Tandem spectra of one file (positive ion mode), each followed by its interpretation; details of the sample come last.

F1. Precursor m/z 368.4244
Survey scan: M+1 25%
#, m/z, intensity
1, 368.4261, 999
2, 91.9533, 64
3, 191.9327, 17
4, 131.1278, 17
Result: Best ion formula, uncertain: C25H54N+. Observed at 5.0 min. Energy setting: 27.5.

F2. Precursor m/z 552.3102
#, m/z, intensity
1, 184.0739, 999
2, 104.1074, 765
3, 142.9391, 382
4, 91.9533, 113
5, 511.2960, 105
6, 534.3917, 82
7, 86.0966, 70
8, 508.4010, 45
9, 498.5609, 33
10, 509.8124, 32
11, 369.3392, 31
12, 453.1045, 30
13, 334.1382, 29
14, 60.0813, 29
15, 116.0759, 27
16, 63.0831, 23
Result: Fragments with one fitting formula: 104.1074 C5H14NO+, 86.0966 C5H12N+. The spectrum may be mixed. Observed at 5.1 min. Energy setting: 27.5.

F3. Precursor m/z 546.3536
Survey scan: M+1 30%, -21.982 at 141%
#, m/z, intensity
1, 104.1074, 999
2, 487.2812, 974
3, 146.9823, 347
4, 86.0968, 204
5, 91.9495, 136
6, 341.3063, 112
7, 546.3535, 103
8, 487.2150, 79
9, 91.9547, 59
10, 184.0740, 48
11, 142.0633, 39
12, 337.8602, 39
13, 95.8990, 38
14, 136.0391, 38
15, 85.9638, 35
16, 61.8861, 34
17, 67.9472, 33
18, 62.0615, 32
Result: C26H54NNaO7P+; most likely C26H54NO7P as [M+Na]+. No structure assigned. Likely class: Glycerophospholipids. Observed at 5.8 min. Energy setting: 27.5.
Peak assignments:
  86.0968 C5H12N+
  104.1074 C5H14NO+
  146.9823 C2H5NaO4P+
  341.3063 C21H41O3+
  487.2812 C23H45NaO7P+ loss of C3H9N
  546.3535 C26H54NNaO7P+ (precursor)

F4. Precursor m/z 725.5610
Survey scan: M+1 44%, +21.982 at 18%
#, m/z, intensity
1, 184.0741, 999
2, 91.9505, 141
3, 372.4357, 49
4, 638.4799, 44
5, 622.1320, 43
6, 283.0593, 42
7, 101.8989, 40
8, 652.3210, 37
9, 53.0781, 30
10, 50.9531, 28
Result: C41H78N2O6P+; most likely C41H77N2O6P as [M+H]+. No structure assigned. Observed at 6.4 min. Energy setting: 27.5.
Peak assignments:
  184.0741 C5H15NO4P+

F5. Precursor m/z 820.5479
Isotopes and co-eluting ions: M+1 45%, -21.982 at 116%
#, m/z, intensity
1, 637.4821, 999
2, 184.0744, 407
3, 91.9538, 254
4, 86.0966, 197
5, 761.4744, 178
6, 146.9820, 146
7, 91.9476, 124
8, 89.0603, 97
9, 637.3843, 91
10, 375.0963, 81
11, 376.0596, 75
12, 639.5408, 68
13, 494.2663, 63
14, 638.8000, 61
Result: Probably PC 36:4;O, C44H80NO9P, as [M+Na]+. Another ion of the same compound would help confirm this. Observed at 5.8 min. Energy setting: 27.5.
Peak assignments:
  86.0966 C5H12N+
  146.9820 C2H5NaO4P+
  639.5408 C42H71O4+
  761.4744 C41H71NaO9P+ loss of C3H9N

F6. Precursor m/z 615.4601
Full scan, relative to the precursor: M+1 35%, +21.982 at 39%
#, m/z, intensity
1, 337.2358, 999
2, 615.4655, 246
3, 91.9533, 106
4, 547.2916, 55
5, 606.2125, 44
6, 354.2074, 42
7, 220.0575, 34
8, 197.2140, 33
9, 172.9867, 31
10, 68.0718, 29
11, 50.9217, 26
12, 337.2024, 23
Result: Best ion formula, uncertain: C36H64NaO6+. This scan alone may not settle the call. Observed at 4.7 min. Energy setting: 27.5.
Peak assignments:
  337.2358 C18H34NaO4+
  615.4655 C36H64NaO6+ (precursor)

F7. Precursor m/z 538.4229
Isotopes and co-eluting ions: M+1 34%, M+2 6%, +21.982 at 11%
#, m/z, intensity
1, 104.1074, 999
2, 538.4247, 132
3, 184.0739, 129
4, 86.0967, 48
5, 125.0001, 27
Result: C28H61NO6P+; most likely C28H60NO6P as [M+H]+. No structure assigned. Observed at 5.4 min. Energy setting: 27.5.
Peak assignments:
  86.0967 C5H12N+
  104.1074 C5H14NO+
  184.0739 C5H15NO4P+
  538.4247 C28H61NO6P+ (precursor)

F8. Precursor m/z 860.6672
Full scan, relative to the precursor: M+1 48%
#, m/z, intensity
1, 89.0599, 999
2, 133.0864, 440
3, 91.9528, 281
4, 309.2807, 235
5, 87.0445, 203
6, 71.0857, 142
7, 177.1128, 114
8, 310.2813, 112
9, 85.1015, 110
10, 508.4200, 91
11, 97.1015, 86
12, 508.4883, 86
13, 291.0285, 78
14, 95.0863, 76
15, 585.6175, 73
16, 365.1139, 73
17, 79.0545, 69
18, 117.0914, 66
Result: C44H94NO14+; most likely C44H90O14 as [M+NH4]+. No structure assigned. This scan alone may not settle the call. Observed at 5.3 min. Energy setting: 27.5.
Structure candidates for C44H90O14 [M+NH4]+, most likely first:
  CCCCCCCCCCCCCCCCCCOCCOCCOCCOCCOCCOCCOCCOCCOCCOCCOCCOCCOCCO (0.33)
  none of these (0.67)
Peak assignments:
  71.0857 C5H11+
  79.0545 C6H7+
  85.1015 C6H13+
  87.0445 C4H7O2+
  89.0599 C4H9O2+
  95.0863 C7H11+
  97.1015 C7H13+
  117.0914 C6H13O2+
  133.0864 C6H13O3+
  177.1128 C8H17O4+
  309.2807 C20H37O2+
  508.4200 C27H58NO7+

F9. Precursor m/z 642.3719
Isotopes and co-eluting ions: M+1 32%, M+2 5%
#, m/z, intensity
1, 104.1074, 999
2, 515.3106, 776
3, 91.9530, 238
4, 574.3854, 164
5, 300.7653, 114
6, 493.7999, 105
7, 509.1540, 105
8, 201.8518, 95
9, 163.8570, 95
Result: Fragments with one fitting formula: 104.1074 C5H14NO+. Ranked ion formulas (unconfirmed): C29H56NO14+ (score 0.15, explains 52%). Observed at 4.8 min. Energy setting: 27.5.

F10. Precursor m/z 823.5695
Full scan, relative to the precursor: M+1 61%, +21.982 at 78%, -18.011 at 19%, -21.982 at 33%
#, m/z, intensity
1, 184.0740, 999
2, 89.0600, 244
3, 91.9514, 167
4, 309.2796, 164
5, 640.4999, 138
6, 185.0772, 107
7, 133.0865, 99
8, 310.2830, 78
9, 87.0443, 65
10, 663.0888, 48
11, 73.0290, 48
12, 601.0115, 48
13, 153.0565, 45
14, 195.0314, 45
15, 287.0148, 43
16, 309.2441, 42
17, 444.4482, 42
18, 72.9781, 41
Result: Fragments with one fitting formula: 89.0600 C4H9O2+, 87.0443 C4H7O2+. Observed at 5.8 min. Energy setting: 27.5.

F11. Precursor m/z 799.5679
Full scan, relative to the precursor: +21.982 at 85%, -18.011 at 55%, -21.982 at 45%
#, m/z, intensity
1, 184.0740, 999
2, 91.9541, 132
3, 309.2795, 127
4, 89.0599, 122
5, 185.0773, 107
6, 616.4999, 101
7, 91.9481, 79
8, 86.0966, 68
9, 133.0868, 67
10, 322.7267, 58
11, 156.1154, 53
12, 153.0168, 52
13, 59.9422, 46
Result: Probably PC 36:4;O, C44H80NO9P, as [M+H]+. What was isolated is the M+1 isotope of that ion. Observed at 5.8 min. Energy setting: 27.5.

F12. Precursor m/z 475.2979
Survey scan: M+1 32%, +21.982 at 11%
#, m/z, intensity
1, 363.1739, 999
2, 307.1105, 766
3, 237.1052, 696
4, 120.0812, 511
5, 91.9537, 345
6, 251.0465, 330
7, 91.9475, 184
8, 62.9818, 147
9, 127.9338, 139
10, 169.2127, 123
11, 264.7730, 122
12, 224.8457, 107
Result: Fragments with one fitting formula: 120.0812 C8H10N+. Ranked ion formulas (unconfirmed): C27H43N2O3S+ (score 0.09, explains 59%). Observed at 6.1 min. Energy setting: 27.5.

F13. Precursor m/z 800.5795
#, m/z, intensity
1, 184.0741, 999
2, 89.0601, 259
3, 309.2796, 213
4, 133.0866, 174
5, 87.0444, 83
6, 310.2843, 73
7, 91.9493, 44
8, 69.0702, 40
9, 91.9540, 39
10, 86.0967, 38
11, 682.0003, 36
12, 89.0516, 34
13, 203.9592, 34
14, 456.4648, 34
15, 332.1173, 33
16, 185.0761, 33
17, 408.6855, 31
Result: Best ion formula, uncertain: C44H83NO9P+. This spectrum alone may not be enough to confirm it. The spectrum may be mixed. Observed at 5.8 min. Energy setting: 27.5.
Peak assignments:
  87.0444 C4H7O2+
  184.0741 C5H15NO4P+
  309.2796 C20H37O2+

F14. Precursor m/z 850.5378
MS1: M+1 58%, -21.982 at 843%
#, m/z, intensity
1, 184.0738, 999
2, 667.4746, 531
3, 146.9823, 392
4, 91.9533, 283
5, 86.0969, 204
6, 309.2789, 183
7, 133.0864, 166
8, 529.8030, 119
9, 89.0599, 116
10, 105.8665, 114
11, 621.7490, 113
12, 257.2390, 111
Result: Best ion formula, uncertain: C48H78NNaO8P+. Another ion of the same compound would help confirm this. Observed at 6.6 min. Energy setting: 27.5.
Peak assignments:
  86.0969 C5H12N+
  146.9823 C2H5NaO4P+

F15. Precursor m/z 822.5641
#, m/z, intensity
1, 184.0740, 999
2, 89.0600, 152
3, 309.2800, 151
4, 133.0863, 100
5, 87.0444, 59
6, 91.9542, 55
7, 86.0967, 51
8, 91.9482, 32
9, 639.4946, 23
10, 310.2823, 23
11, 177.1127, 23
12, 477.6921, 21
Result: Fragments with one fitting formula: 89.0600 C4H9O2+, 87.0444 C4H7O2+, 86.0967 C5H12N+. The spectrum may be mixed. Observed at 6.0 min. Energy setting: 27.5.

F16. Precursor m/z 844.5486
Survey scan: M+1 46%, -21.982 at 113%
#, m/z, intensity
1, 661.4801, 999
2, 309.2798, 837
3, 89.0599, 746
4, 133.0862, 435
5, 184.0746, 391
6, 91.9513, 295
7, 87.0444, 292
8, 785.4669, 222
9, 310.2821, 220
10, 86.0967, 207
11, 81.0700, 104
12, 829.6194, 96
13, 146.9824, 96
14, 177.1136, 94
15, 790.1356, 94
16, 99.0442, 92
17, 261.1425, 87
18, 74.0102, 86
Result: Fragments with one fitting formula: 89.0599 C4H9O2+, 87.0444 C4H7O2+, 86.0967 C5H12N+, 81.0700 C6H9+. Observed at 5.8 min. Energy setting: 27.5.

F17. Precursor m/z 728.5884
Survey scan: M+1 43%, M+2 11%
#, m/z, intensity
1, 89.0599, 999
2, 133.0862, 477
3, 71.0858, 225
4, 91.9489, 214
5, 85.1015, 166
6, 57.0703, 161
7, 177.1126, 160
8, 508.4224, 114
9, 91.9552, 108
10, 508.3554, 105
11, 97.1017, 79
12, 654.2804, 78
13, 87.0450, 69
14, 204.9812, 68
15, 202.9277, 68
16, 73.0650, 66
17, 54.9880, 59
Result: Tentatively CCCCCCCCCCCCCCCCCCOCCOCCOCCOCCOCCOCCOCCOCCOCCOCCO or a related isomer (C38H78O11, [M+NH4]+). Likely class: Organooxygen compounds. Observed at 5.5 min. Energy setting: 27.5.
Structure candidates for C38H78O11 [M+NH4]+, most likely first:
  CCCCCCCCCCCCCCCCCCOCCOCCOCCOCCOCCOCCOCCOCCOCCOCCO (0.66)
  none of these (0.34)
Peak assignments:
  57.0703 C4H9+
  71.0858 C5H11+
  73.0650 C4H9O+
  85.1015 C6H13+
  87.0450 C4H7O2+
  97.1017 C7H13+
  508.4224 C27H58NO7+

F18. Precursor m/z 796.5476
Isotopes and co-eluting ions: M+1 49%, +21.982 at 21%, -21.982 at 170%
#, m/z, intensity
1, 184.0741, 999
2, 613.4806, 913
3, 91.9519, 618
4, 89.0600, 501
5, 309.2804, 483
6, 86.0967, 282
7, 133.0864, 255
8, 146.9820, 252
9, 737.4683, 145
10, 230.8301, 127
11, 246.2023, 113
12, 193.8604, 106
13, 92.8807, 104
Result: Best ion formula, uncertain: C42H80NNaO9P+. Another ion of the same compound would help confirm this. Observed at 5.8 min. Energy setting: 27.5.
Peak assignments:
  86.0967 C5H12N+
  146.9820 C2H5NaO4P+
  309.2804 C20H37O2+

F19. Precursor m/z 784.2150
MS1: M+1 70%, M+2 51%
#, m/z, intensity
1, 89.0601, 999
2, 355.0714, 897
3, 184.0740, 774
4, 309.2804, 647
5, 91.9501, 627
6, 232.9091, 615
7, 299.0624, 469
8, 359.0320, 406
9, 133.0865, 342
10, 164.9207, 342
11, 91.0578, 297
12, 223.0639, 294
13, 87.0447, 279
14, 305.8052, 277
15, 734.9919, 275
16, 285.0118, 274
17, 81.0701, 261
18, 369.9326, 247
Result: Fragments with one fitting formula: 89.0601 C4H9O2+, 87.0447 C4H7O2+, 81.0701 C6H9+. Observed at 5.1 min. Energy setting: 27.5.

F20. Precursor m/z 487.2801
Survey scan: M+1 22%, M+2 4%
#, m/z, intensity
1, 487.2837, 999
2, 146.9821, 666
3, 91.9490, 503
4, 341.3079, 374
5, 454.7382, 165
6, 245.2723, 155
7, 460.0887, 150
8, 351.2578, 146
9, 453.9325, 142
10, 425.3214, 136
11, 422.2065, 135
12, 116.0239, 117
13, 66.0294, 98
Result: Best ion formula, uncertain: C23H45NaO7P+. This scan alone may not settle the call. Observed at 4.7 min. Energy setting: 27.5.

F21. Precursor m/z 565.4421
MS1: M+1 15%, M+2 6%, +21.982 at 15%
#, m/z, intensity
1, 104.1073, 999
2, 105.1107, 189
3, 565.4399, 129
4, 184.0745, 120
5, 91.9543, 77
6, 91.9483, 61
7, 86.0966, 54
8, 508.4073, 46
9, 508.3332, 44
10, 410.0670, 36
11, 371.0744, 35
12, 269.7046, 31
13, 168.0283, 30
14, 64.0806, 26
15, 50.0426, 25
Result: Probably LPC O-22:1, C30H62NO6P, as [M+H]+. What was isolated is the M+1 isotope of that ion. Observed at 5.4 min. Energy setting: 27.5.

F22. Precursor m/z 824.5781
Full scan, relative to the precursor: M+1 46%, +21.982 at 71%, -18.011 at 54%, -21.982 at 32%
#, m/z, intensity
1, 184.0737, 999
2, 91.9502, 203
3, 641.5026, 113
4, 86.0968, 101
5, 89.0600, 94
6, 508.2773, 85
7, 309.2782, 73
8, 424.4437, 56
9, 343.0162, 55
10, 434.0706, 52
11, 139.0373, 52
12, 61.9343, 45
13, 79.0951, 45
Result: Probably PC 38:5;O, C46H82NO9P, as [M+H]+. This scan alone may not settle the call. Observed at 5.9 min. Energy setting: 27.5.
Peak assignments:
  86.0968 C5H12N+
  184.0737 C5H15NO4P+
  309.2782 C20H37O2+

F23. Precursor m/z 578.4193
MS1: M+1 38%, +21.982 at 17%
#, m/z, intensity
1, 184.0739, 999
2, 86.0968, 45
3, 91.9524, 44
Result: Probably PC O-22:1, C30H60NO7P, as [M+H]+. Observed at 4.6 min. Energy setting: 27.5.
Peak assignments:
  86.0968 C5H12N+
  184.0739 C5H15NO4P+

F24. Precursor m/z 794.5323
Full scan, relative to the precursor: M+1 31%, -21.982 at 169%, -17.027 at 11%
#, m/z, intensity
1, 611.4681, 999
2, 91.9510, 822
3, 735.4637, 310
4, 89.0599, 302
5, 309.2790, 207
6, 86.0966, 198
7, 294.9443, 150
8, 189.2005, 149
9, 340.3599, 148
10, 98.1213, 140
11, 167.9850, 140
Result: Tentatively the lipid PC 34:3;O (C42H78NO9P, [M+Na]+). Another ion of the same compound would help confirm this. Observed at 5.9 min. Energy setting: 27.5.
Peak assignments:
  86.0966 C5H12N+
  340.3599 C22H46NO+
  735.4637 C39H69NaO9P+ loss of C3H9N

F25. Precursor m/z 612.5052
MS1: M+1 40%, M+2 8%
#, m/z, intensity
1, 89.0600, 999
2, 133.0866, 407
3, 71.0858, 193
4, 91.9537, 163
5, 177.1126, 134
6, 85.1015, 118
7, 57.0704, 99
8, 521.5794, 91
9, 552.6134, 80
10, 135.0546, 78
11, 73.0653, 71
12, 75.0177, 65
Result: Tentatively CCCCCCCCCCCCCCCCOCCOCCOCCOCCOCCOCCOCCOCCO or a related isomer (C32H66O9, [M+NH4]+). Observed at 4.7 min. Energy setting: 27.5.
Structure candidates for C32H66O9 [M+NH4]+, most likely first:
  CCCCCCCCCCCCCCCCOCCOCCOCCOCCOCCOCCOCCOCCO (0.67)
  none of these (0.33)
Peak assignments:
  57.0704 C4H9+
  71.0858 C5H11+
  73.0653 C4H9O+
  85.1015 C6H13+

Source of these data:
Organism or sample type: Mus musculus
Acquired on: Thermo Q Exactive Orbitrap
Medium: control diet
Treatment: dimethyl fumarate
Material: blood plasma
Run details: sample source: Plasma; chromatography: Reversed phase; Thermo Acclaim C30 (150 x 2.1mm,3um); diet: ctrl
Study: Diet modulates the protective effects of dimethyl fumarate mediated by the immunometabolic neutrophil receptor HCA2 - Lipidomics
